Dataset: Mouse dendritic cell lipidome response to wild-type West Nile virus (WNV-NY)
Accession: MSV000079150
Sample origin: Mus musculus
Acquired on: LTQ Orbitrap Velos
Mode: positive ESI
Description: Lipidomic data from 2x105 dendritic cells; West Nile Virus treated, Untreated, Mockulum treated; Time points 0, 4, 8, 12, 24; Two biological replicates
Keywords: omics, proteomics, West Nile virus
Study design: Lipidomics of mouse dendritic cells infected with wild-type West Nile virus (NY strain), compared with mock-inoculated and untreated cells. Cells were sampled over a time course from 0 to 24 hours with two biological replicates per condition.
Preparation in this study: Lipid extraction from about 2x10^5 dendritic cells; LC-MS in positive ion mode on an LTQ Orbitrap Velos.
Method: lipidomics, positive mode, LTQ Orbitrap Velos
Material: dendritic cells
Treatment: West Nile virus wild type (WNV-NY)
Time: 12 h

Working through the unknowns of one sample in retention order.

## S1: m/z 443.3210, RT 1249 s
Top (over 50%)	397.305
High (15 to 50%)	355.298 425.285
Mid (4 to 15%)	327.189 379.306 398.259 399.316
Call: Ion formula C28H43O4+; adduct and structure open. This scan alone may not settle the call. Much of the strong signal is not assigned to this ion.

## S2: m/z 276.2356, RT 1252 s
Top (over 50%)	259.208 [C18H27O+ loss of NH3] 276.235 [C18H30NO+ precursor]
High (15 to 50%)	124.113 [C8H14N+] 241.198 [C18H25+ loss of H2O + NH3]
Mid (4 to 15%)	147.118 [C11H15+] 149.134 [C11H17+] 152.109 [C9H14NO+] 161.134 [C12H17+] 170.119 175.150 [C13H19+]
Call: Tentatively the lipid FA 18:4 amide (C18H29NO, [M+H]+). Estimated probability 0.75.

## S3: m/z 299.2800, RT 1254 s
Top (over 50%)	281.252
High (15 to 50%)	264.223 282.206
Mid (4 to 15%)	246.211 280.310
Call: Ion formula probably C18H36NO2+. The selected precursor is its M+1 isotope peak. Estimated probability 0.60.

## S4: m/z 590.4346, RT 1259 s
Top (over 50%)	121.066 [C8H9O+] 133.087 247.208 [C17H27O+] 291.235 [C19H31O2+]
High (15 to 50%)	147.082 [C10H11O+] 165.093 [C10H13O2+]
Mid (4 to 15%)	149.098 [C10H13O+] 163.113 [C11H15O+] 177.114 209.119 [C12H17O3+]
Call: [M+NH4]+ of C31H56O9; a weak lead is CCCCCCCCCc1ccc(OCCOCCOCCOCCOCCOCCOCCOCCO)cc1 or something close to it. Estimated probability 0.52.
Ranked candidates for C31H56O9 [M+NH4]+: CCCCCCCCCc1ccc(OCCOCCOCCOCCOCCOCCOCCOCCO)cc1 (29%); CCC(C)CCC(CC)c1ccc(OCCOCCOCCOCCOCCOCCOCCOCCO)cc1 (4%); CCCCCCC(C)(C)c1ccc(OCCOCCOCCOCCOCCOCCOCCOCCO)cc1 (4%); CCCCC(CCCC)c1ccc(OCCOCCOCCOCCOCCOCCOCCOCCO)cc1 (3%); not listed (60%)

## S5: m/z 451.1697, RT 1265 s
Top (over 50%)	165.033 [C5H10O4P+] 395.106 [C15H25O8P2+ loss of C4H8]
High (15 to 50%)	339.043 [C11H17O8P2+]
Mid (4 to 15%)	175.017 [C6H8O4P+] 231.080 241.065 297.128 [C15H22O4P+] 353.191 [C19H30O4P+ loss of H3PO4] 451.169 [C19H33O8P2+ precursor]
Call: Ion formula probably C19H33O8P2+. Estimated probability 0.51.

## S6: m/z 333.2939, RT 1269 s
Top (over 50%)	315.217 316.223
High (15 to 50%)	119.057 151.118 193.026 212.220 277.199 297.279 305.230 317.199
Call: Ion formula probably C21H37N2O+. This scan alone may not settle the call.

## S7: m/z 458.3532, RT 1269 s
Top (over 50%)	121.066 [C8H9O+] 133.087 165.093 [C10H13O2+] 315.183 [C16H27O6+]
High (15 to 50%)	209.119 [C12H17O3+] 247.208 [C17H27O+] 291.235
Mid (4 to 15%)	103.076 [C5H11O2+] 177.114 271.157 [C14H23O5+]
Call: [M+NH4]+ of C25H44O6; a weak lead is CCCCCCC(C)(C)c1ccc(OCCOCCOCCOCCOCCO)cc1 or something close to it. Estimated probability 0.52.
Ranked candidates for C25H44O6 [M+NH4]+: CCCCCCC(C)(C)c1ccc(OCCOCCOCCOCCOCCO)cc1 (39%); CCCCCCCCCc1ccc(OCCOCCOCCOCCOCCO)cc1 (11%); CCCCCC(C)(CC)c1ccc(OCCOCCOCCOCCOCCO)cc1 (4%); CCC(C)CCC(CC)c1ccc(OCCOCCOCCOCCOCCO)cc1 (4%); not listed (42%)

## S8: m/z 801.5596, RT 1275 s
Top (over 50%)	219.137 [C9H19N2O4+]
High (15 to 50%)	784.390
Mid (4 to 15%)	728.437
Low (up to 4%)	727.476
Call: Ion formula probably C48H73N4O6+. This ion alone may not settle the call. Estimated probability 0.59.

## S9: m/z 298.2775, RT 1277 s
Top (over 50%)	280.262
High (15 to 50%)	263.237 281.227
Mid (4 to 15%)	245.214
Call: Ion formula probably C18H36NO2+.

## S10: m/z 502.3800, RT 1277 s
Top (over 50%)	133.087 165.093 [C10H13O2+] 291.235 359.210 [C18H31O7+]
High (15 to 50%)	121.066 [C8H9O+] 177.114 209.119 [C12H17O3+] 247.208 [C17H27O+] 485.352 [C27H49O7+ loss of NH3]
Mid (4 to 15%)	271.157 [C14H23O5+]
Call: [M+NH4]+ of C27H48O7; a weak lead is CCCCCCCCCc1ccc(OCCOCCOCCOCCOCCOCCO)cc1 or something close to it. Estimated probability 0.52.
Ranked candidates for C27H48O7 [M+NH4]+: CCCCCCCCCc1ccc(OCCOCCOCCOCCOCCOCCO)cc1 (37%); CCCCCCC(C)(C)c1ccc(OCCOCCOCCOCCOCCOCCO)cc1 (29%); CCC(C)CCC(CC)c1ccc(OCCOCCOCCOCCOCCOCCO)cc1 (4%); not listed (30%)

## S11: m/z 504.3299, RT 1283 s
Top (over 50%)	375.176 [C21H28O4P+] 431.239 [C25H36O4P+ loss of C4H11N]
High (15 to 50%)	487.302 [C29H44O4P+ loss of NH3]
Mid (4 to 15%)	319.112 [C17H20O4P+]
Call: Ion formula probably C29H47NO4P+. Estimated probability 0.59.
Ranked candidates for C29H43O4P [M+NH4]+: CC(C)(C)c1cc2c(c(C(C)(C)C)c1)OP(=O)(O)Oc1c(cc(C(C)(C)C)cc1C(C)(C)C)C2 (47%); not listed (53%)

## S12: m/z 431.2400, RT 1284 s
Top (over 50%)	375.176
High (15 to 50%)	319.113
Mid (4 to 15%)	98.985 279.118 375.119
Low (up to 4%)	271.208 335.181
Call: Mass differences fit C4H8 to 375.176. No confident formula. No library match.

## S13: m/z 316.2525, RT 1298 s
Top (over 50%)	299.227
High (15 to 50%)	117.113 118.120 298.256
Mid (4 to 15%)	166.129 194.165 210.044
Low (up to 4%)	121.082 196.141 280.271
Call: Mass differences fit NH3 to 299.227. Formula candidates: C18H30N5+ (score 0.59, explains 42%). Top candidate: [M+H]+ of C18H29N5. Under C18H30N5+: assigned ions: 299.227 C18H27N4+, 194.165 C11H20N3+, 117.113 C4H13N4+. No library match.

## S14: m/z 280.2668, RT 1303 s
Top (over 50%)	263.240 [C18H31O+ loss of NH3] 280.267 [C18H34NO+ precursor]
High (15 to 50%)	245.229 [C18H29+ loss of H2O + NH3]
Mid (4 to 15%)	95.087 [C7H11+] 109.102 [C8H13+] 123.118 [C9H15+] 128.109 [C7H14NO+] 135.118 [C10H15+] 149.134 [C11H17+] 165.166 [C12H21+]
Call: Ion C18H34NO+, likely [M+H]+ of C18H33NO; structure open. Class: Fatty Acyls. Estimated probability 0.88.

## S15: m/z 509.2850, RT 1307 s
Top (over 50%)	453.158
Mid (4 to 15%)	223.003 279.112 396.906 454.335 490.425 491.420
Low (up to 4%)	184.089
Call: Ion formula probably C29H43NaO4P+. This ion alone may not settle the call.
